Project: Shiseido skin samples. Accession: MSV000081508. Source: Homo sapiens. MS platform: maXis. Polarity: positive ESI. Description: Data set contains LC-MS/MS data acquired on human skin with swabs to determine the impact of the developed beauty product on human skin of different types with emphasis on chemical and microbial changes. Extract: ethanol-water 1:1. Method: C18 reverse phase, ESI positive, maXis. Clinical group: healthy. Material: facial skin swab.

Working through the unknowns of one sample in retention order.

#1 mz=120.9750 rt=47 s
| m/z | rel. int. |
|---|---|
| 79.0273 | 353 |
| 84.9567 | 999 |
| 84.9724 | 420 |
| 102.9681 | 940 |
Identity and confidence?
Reads as inorganic or metal-containing ion. A better scan would help confirm this. Estimated probability 0.78.

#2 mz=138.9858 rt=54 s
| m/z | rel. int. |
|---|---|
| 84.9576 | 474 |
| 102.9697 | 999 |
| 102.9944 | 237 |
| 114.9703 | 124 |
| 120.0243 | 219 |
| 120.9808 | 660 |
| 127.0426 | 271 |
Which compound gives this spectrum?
Reads as inorganic or metal-containing ion. A better scan would help confirm this. Estimated probability 0.76.

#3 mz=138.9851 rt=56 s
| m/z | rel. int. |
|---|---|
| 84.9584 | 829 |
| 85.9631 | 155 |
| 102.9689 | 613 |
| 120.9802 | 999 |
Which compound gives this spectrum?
Reads as inorganic or metal-containing ion. A better scan would help confirm this. Estimated probability 0.76.

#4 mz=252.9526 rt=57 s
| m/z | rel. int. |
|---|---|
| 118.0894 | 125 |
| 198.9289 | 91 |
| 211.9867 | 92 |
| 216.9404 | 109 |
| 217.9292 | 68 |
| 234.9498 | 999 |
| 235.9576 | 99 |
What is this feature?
Reads as inorganic or metal-containing ion. Estimated probability 0.80.

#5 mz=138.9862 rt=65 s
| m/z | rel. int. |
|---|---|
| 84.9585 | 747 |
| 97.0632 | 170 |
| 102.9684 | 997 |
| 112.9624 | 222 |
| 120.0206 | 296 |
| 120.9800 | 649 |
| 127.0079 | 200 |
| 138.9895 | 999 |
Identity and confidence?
Reads as inorganic or metal-containing ion. A better scan would help confirm this. Estimated probability 0.77.

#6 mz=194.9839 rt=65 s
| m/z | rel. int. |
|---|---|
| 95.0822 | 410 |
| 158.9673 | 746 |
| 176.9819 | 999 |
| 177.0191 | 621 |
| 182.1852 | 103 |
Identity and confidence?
Reads as inorganic or metal-containing ion. A better scan would help confirm this. Estimated probability 0.78.

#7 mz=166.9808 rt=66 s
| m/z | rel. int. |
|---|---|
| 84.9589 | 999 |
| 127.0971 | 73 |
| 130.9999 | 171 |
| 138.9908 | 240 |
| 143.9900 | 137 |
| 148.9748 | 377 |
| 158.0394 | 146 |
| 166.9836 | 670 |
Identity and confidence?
Reads as inorganic or metal-containing ion. A better scan would help confirm this. Estimated probability 0.71.

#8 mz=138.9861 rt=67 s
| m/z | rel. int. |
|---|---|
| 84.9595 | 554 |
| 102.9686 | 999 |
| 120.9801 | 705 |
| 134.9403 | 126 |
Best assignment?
Reads as inorganic or metal-containing ion. A better scan would help confirm this. Estimated probability 0.74.

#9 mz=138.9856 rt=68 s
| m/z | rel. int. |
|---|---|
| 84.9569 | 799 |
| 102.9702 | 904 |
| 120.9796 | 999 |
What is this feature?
Reads as inorganic or metal-containing ion. A better scan would help confirm this. Estimated probability 0.70.

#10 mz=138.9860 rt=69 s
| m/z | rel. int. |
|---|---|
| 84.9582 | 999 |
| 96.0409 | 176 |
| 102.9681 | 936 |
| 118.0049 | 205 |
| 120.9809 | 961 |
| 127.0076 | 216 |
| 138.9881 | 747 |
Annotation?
Reads as inorganic or metal-containing ion. A better scan would help confirm this. Estimated probability 0.74.

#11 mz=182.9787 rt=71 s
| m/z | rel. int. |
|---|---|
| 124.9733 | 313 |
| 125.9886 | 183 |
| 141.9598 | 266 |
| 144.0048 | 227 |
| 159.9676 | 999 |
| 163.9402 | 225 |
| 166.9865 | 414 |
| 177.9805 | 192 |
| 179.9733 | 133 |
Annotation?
Reads as inorganic or metal-containing ion. A better scan would help confirm this. Estimated probability 0.59.

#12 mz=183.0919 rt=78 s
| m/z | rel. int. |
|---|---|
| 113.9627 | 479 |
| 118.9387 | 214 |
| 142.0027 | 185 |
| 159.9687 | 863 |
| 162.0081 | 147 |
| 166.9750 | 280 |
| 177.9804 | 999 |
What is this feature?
Reads as inorganic or metal-containing ion. A better scan would help confirm this. Estimated probability 0.78.

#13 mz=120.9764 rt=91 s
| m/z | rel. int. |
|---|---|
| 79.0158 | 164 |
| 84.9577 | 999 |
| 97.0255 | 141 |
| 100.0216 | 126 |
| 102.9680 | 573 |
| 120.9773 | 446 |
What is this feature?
Reads as inorganic or metal-containing ion. Estimated probability 0.80.

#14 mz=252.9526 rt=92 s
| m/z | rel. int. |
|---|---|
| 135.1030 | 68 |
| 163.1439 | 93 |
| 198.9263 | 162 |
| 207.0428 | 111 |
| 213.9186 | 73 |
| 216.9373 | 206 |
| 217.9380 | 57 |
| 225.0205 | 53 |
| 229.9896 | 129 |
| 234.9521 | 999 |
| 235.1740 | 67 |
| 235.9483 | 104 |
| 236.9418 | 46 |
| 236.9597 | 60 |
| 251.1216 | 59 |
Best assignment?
Reads as inorganic or metal-containing ion. Estimated probability 0.80.

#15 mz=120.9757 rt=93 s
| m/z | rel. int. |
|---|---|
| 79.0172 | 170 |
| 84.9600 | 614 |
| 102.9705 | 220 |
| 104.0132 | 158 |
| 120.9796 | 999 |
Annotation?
Reads as inorganic or metal-containing ion. A better scan would help confirm this. Estimated probability 0.78.

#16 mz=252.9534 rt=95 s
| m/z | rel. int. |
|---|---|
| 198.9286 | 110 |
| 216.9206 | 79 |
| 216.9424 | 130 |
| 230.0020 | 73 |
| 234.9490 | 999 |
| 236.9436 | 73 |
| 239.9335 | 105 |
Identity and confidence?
Reads as inorganic or metal-containing ion. Estimated probability 0.80.

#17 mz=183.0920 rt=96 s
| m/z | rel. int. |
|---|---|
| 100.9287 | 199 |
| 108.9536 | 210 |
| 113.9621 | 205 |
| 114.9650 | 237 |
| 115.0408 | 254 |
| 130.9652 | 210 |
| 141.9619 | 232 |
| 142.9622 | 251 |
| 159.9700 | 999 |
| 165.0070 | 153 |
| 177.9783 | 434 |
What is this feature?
Reads as inorganic or metal-containing ion. A better scan would help confirm this. Estimated probability 0.78.

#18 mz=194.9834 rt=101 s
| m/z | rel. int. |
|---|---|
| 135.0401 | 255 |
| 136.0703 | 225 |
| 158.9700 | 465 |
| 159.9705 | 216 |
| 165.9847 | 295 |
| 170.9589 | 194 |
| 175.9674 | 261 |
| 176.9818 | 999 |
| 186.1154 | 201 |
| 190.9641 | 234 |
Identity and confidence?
Reads as inorganic or metal-containing ion. A better scan would help confirm this. Estimated probability 0.78.

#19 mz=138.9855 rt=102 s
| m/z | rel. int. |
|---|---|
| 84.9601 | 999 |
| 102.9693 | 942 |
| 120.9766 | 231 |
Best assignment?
Reads as inorganic or metal-containing ion. A better scan would help confirm this. Estimated probability 0.71.
